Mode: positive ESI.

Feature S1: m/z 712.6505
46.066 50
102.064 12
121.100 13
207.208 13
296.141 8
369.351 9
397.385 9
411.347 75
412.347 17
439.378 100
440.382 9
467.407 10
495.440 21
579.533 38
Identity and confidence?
Small ions: 46.066 C2H8N+.

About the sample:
Organism or sample type: Homo sapiens
Instrument: 6545 Q-TOF LC/MS
Study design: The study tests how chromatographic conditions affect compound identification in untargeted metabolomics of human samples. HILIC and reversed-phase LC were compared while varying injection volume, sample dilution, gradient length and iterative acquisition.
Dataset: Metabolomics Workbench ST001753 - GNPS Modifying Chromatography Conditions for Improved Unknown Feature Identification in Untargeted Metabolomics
Keywords: GNPS
